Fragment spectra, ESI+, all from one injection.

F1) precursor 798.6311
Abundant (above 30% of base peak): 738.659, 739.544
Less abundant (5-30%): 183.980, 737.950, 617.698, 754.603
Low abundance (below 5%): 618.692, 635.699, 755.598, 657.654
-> Ion formula probably C46H89NO7P+. This scan alone may not settle the call. tR 61.7 min.

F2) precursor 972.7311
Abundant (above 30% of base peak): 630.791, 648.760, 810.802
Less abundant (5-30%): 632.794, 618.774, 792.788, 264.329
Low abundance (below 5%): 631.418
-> Composition C54H102NO13+; not identified further. This scan alone may not settle the call. tR 61.7 min.

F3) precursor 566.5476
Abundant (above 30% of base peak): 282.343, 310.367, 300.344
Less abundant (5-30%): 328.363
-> Composition C36H72NO3+; not identified further. This scan alone may not settle the call. Much of the strong signal is not assigned to this ion. tR 61.8 min.

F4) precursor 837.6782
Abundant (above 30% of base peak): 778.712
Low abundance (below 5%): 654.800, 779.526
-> Composition C47H95N2NaO6P+; not identified further. This scan alone may not settle the call. tR 61.9 min.

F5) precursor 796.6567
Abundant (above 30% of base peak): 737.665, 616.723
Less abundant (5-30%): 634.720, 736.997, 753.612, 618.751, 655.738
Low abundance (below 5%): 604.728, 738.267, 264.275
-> Ion formula probably C47H91NO6P+. This ion alone may not settle the call. tR 61.9 min.

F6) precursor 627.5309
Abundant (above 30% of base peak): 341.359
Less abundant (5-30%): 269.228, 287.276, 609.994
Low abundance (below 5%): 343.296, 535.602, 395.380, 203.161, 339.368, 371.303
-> Composition C41H71O4+; not identified further. This scan alone may not settle the call. Much of the strong signal is not assigned to this ion. tR 62.0 min.

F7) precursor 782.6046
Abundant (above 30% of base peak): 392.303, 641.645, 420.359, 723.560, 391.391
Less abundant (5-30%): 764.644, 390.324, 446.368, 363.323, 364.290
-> Ion formula probably C45H85NO7P+. This scan alone may not settle the call. tR 62.0 min.

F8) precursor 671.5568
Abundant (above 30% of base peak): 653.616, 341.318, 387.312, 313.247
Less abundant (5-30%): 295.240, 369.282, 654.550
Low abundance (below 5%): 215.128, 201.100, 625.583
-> Ion formula probably C43H75O5+. tR 62.2 min.

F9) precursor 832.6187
Abundant (above 30% of base peak): 184.073 [C5H15NO4P+], 376.394 [C26H50N+]
Less abundant (5-30%): 91.054 [C7H7+], 387.289 [C25H39O3+], 131.085 [C10H11+], 93.070 [C7H9+], 359.258 [C23H35O3+], 119.085 [C9H11+], 95.085 [C7H11+], 348.362 [C24H46N+]
-> Ion formula probably C49H87NO7P+. tR 62.2 min.

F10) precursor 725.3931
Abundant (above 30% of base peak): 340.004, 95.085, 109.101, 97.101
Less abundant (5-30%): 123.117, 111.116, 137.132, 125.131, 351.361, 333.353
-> Fragments with one fitting formula: 137.132 C10H17+, 123.117 C9H15+, 111.116 C8H15+, 109.101 C8H13+, 97.101 C7H13+, 95.085 C7H11+. Formula: undetermined. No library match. tR 62.4 min.

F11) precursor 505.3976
Abundant (above 30% of base peak): 109.101 [C8H13+], 455.460, 123.117 [C9H15+], 95.085 [C7H11+], 111.117 [C8H15+], 137.133 [C10H17+], 97.101 [C7H13+], 165.164 [C12H21+], 135.117 [C10H15+], 151.148 [C11H19+]
-> Ion formula probably C30H53N2O4+. This scan alone may not settle the call. tR 62.5 min.

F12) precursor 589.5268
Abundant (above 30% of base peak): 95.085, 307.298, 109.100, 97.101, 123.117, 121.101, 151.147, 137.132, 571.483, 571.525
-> Fragments with one fitting formula: 137.132 C10H17+, 123.117 C9H15+, 121.101 C9H13+, 109.100 C8H13+, 97.101 C7H13+, 95.085 C7H11+. Formula: undetermined. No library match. tR 62.5 min.

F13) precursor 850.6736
Abundant (above 30% of base peak): 709.681 [C47H90NaO2+], 791.675 [C47H92NaO7+]
Less abundant (5-30%): 183.978, 790.671
Low abundance (below 5%): 651.622
-> Ion formula probably C48H93NNaO9+. This ion alone may not settle the call. tR 62.7 min.

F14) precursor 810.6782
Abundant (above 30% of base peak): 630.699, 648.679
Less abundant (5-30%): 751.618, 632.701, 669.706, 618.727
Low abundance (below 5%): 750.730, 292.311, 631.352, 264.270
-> Ion formula probably C48H92NO8+. This scan alone may not settle the call. tR 62.7 min.

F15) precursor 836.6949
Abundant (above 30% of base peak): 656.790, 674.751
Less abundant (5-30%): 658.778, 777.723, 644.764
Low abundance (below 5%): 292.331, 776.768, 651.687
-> Composition C50H94NO8+; not identified further. This scan alone may not settle the call. Much of the strong signal is not assigned to this ion. tR 62.8 min.

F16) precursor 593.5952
Abundant (above 30% of base peak): 310.310 [C20H40NO+], 327.337 [C20H43N2O+]
Less abundant (5-30%): 309.327 [C20H41N2+], 311.313, 328.340
Low abundance (below 5%): 593.599 [precursor]
-> [M+H]+ of C38H76N2O2; probably CCCCCCCCCCCCCCCCCC(=O)NCCNC(=O)CCCCCCCCCCCCCCCCC or a near isomer. Likely class: Fatty Acyls. tR 62.8 min.
Ranked candidates for C38H76N2O2 [M+H]+: CCCCCCCCCCCCCCCCCC(=O)NCCNC(=O)CCCCCCCCCCCCCCCCC: 75% | something else: 25%

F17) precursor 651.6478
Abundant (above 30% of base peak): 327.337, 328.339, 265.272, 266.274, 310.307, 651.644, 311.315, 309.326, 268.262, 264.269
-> Reads as inorganic or metal-containing ion. This scan alone may not settle the call. tR 62.8 min.

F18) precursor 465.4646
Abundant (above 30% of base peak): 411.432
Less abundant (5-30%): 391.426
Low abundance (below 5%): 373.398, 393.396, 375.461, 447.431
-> Ion formula probably C31H61O2+. This ion alone may not settle the call. tR 62.8 min.

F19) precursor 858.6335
Abundant (above 30% of base peak): 474.467 [C32H60NO+]
Less abundant (5-30%): 385.364, 840.781
Low abundance (below 5%): 717.711
-> Composition C51H89NO7P+; not identified further. Likely class: Glycerophospholipids. This scan alone may not settle the call. tR 63.0 min.

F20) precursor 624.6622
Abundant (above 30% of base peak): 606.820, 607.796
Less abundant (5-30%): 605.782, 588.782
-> Ion formula probably C41H86NO2+. This scan alone may not settle the call. tR 63.1 min.

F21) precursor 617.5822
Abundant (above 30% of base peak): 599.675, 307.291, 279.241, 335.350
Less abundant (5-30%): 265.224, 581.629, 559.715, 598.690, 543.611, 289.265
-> Ion formula probably C41H77O3+. This scan alone may not settle the call. tR 63.1 min.

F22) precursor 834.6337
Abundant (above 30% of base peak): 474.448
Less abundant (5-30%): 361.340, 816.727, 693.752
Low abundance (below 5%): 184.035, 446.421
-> Ion formula probably C49H89NO7P+. This scan alone may not settle the call. tR 63.4 min.

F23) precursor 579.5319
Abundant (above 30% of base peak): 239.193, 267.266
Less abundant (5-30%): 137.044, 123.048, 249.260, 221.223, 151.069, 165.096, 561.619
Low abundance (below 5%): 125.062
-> Composition C37H71O4+; not identified further. This scan alone may not settle the call. tR 63.4 min.

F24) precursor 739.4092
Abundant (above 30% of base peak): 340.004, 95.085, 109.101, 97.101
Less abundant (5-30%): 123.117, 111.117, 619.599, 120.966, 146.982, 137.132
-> Fragments with one fitting formula: 137.132 C10H17+, 123.117 C9H15+, 111.117 C8H15+, 109.101 C8H13+, 97.101 C7H13+, 95.085 C7H11+. Formula: undetermined. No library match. tR 63.4 min.

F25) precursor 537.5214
Abundant (above 30% of base peak): 537.526 [precursor], 95.085 [C7H11+], 239.237 [C16H31O+]
Less abundant (5-30%): 109.101 [C8H13+], 282.279, 97.101 [C7H13+], 297.278 [C19H37O2+], 123.117 [C9H15+], 137.133 [C10H17+], 99.116 [C7H15+]
-> Ion formula probably C35H69O3+. This ion alone may not settle the call. tR 63.5 min.

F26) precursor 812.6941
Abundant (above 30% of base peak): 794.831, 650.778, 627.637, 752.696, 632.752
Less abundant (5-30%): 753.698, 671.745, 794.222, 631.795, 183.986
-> Composition C48H94NO8+; not identified further. This scan alone may not settle the call. Much of the strong signal is not assigned to this ion. tR 63.6 min.

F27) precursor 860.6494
Abundant (above 30% of base peak): 474.410 [C34H52N+]
Less abundant (5-30%): 387.284, 842.694, 719.682
Low abundance (below 5%): 801.682
-> Composition C51H91NO7P+; not identified further. This scan alone may not settle the call. tR 63.7 min.

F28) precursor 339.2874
Abundant (above 30% of base peak): 339.289 [precursor]
Less abundant (5-30%): 95.085 [C7H11+], 121.101 [C9H13+], 135.117 [C10H15+], 97.101 [C7H13+], 109.101 [C8H13+], 149.132 [C11H17+], 111.117 [C8H15+], 265.253 [C18H33O+], 123.117 [C9H15+]
-> C21H39O3+; most likely C21H40O4 as [M+H-H2O]+. No structure assigned. tR 63.7 min.

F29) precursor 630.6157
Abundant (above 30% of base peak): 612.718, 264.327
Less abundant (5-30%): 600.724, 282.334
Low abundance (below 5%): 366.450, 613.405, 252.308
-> Composition C42H80NO2+; not identified further. This scan alone may not settle the call. Much of the strong signal is not assigned to this ion. tR 63.8 min.

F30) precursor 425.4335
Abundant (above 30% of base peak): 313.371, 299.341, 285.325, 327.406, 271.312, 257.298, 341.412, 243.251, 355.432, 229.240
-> Ion formula probably C28H57O2+. Much of the strong signal is not assigned to this ion. tR 63.9 min.

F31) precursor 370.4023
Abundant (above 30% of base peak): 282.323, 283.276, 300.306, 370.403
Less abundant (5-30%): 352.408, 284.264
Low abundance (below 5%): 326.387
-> Composition C24H52NO+; not identified further. This scan alone may not settle the call. Much of the strong signal is not assigned to this ion. tR 64.0 min.

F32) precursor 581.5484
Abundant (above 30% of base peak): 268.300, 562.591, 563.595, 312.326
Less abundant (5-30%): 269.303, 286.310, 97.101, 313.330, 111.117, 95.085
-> Fragments with one fitting formula: 111.117 C8H15+, 97.101 C7H13+, 95.085 C7H11+. Formula: undetermined. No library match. tR 64.1 min.

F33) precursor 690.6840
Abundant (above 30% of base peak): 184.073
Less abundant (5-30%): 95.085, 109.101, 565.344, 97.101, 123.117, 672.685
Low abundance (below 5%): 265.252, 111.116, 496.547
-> Fragments with one fitting formula: 123.117 C9H15+, 109.101 C8H13+, 97.101 C7H13+, 95.085 C7H11+. Formula: undetermined. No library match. tR 64.2 min.

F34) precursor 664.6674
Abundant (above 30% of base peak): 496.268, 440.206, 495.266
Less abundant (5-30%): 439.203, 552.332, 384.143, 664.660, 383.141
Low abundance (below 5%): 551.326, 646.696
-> Reads as inorganic or metal-containing ion. This scan alone may not settle the call. tR 64.2 min.

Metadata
Source: Homo sapiens
Mass spectrometer: LTQ Orbitrap Velos
Sample metadata: treatment: icMERS-CoV infection; material: Calu-3 2B4 cells; time: 7 hours; method: lipidomics, positive mode
Study: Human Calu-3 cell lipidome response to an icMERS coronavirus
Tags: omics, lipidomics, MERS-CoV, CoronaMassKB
